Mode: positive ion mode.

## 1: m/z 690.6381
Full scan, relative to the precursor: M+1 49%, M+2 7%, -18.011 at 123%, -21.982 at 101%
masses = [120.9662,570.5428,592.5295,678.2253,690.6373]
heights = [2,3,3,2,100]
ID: Composition C42H85NNaO4+; not identified further. Another ion of the same compound would help confirm this. tR 13.5 min. Energy setting: 25.

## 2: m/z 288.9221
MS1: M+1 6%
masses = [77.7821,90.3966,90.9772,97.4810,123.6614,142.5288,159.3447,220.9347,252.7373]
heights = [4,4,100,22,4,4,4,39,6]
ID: Likely inorganic or metal-containing ion. This scan alone may not settle the call. (p = 0.78). tR 13.5 min. Energy setting: 25.

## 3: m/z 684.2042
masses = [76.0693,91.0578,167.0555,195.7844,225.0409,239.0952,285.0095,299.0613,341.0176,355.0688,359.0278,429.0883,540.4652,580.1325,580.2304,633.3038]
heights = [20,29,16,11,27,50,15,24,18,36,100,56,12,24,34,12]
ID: Likely siloxane background ion. (p = 0.95) The spectrum may be mixed. tR 13.5 min. Energy setting: 25.

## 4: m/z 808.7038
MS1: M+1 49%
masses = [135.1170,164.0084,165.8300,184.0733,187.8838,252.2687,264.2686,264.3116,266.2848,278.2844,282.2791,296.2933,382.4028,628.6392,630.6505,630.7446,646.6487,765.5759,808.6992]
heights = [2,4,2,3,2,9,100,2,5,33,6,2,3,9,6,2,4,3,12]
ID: Composition C49H94NO7+; not identified further. tR 13.6 min. Energy setting: 25.

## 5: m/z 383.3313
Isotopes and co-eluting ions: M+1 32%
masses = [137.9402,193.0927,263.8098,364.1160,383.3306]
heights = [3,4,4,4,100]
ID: Tentative composition C27H43O+. This scan alone may not settle the call. tR 13.6 min. Energy setting: 25.

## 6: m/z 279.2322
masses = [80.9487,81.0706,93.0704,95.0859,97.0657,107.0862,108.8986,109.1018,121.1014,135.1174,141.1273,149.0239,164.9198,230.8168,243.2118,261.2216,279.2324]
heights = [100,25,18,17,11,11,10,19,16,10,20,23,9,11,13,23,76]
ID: Composition C18H31O2+; not identified further. (p = 1.00) The spectrum may be mixed. tR 13.6 min. Energy setting: 25.
Peak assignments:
m/z 81.0706 C6H9+
m/z 93.0704 C7H9+
m/z 95.0859 C7H11+
m/z 97.0657 C6H9O+
m/z 107.0862 C8H11+
m/z 109.1018 C8H13+
m/z 121.1014 C9H13+
m/z 135.1174 C10H15+
m/z 141.1273 C9H17O+
m/z 243.2118 C18H27+ (2 H2O lost)
m/z 261.2216 C18H29O+ (H2O lost)
m/z 279.2324 C18H31O2+ precursor

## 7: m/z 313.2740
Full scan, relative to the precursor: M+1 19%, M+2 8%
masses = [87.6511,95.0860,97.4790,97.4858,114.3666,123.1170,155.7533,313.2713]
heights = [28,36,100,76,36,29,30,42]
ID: Tentative composition C19H37O3+. This scan alone may not settle the call. Much of the strong signal is not assigned to this ion. tR 13.6 min. Energy setting: 25.

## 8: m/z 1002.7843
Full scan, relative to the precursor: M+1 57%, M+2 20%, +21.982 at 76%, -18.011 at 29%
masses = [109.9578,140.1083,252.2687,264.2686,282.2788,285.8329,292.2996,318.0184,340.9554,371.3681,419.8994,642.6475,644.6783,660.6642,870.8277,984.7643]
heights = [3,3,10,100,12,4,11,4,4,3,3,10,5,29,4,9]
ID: Composition C56H108NO13+; not identified further. This scan alone may not settle the call. tR 13.6 min. Energy setting: 25.

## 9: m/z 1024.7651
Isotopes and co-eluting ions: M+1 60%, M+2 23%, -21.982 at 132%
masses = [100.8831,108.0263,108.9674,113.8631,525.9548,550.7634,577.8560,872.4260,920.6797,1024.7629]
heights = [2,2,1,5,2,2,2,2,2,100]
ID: Composition C56H107NNaO13+; not identified further. Another ion of the same compound would help confirm this. tR 13.6 min. Energy setting: 25.

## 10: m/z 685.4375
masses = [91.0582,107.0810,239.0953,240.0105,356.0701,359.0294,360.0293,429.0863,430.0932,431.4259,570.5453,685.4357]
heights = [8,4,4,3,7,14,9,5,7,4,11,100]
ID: Likely siloxane background ion. (p = 0.95) The spectrum may be mixed. tR 13.6 min. Energy setting: 25.

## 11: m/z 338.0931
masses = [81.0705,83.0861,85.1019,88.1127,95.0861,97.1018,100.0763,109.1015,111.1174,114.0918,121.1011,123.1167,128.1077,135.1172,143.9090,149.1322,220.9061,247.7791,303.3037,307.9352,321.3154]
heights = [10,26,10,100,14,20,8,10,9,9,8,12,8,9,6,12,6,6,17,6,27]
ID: Low-mass fragments fit 135.1172 C10H15+, 128.1077 C7H14NO+, 114.0918 C6H12NO+, 111.1174 C8H15+, 109.1015 C8H13+, 100.0763 C5H10NO+, 97.1018 C7H13+, 95.0861 C7H11+, 88.1127 C5H14N+, 85.1019 C6H13+, 83.0861 C6H11+, 81.0705 C6H9+. Formula candidates: C19H17NO3P+ (64% of fragment height). The spectrum may be mixed. tR 13.6 min. Energy setting: 25.

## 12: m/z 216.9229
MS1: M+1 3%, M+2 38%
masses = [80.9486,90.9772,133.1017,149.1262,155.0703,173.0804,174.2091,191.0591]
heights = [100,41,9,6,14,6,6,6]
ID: Likely salt cluster ion: C2H2O4ClNa4+. (p = 0.97). tR 13.7 min. Energy setting: 25.

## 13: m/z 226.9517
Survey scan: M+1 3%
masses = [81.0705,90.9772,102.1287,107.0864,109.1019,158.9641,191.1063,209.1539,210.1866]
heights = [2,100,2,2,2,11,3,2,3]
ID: Likely salt cluster ion: C3HO4F3Na3+. (p = 0.97). tR 13.7 min. Energy setting: 25.

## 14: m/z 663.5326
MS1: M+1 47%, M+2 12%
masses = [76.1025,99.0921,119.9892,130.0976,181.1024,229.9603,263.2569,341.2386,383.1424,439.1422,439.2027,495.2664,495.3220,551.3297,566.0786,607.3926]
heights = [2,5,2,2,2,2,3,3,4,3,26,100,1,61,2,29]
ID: Composition C39H76KO5+; not identified further. Another ion of the same compound would help confirm this. Much of the strong signal is not assigned to this ion. tR 13.7 min. Energy setting: 25.

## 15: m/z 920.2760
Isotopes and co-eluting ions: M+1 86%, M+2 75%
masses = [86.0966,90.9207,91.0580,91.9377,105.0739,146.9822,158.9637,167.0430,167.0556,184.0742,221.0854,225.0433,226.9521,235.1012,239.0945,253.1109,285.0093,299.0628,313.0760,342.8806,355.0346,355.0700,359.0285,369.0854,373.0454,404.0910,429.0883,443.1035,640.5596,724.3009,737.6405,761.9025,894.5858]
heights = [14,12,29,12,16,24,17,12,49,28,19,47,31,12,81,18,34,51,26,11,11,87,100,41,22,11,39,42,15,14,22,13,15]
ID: Likely siloxane background ion. (p = 0.95). tR 13.7 min. Energy setting: 25.

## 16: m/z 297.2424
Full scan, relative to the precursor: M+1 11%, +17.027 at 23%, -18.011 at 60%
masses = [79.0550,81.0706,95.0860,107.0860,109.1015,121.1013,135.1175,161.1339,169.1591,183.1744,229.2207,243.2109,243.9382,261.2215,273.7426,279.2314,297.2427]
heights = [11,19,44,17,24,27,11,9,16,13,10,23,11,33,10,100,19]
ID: Composition C18H33O3+; not identified further. (p = 1.00). tR 13.7 min. Energy setting: 25.
Peak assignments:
m/z 79.0550 C6H7+
m/z 81.0706 C6H9+
m/z 95.0860 C7H11+
m/z 107.0860 C8H11+
m/z 109.1015 C8H13+
m/z 121.1013 C9H13+
m/z 135.1175 C10H15+
m/z 161.1339 C12H17+
m/z 169.1591 C11H21O+
m/z 183.1744 C12H23O+
m/z 243.2109 C18H27+ (3 H2O lost)
m/z 261.2215 C18H29O+ (2 H2O lost)
m/z 297.2427 C18H33O3+ precursor

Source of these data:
Instrument: Thermo Q Exactive Orbitrap
Run type: pooled QC
Method: positive ion mode
This injection: chromatography: Reversed phase; ACQUITY UPLC CSH C18 (150 x 2.1mm,1.7um); sample source: Renal cancer cells (RCC4) Factor Value[Ion; material: Renal cancer cells (RCC4)
Data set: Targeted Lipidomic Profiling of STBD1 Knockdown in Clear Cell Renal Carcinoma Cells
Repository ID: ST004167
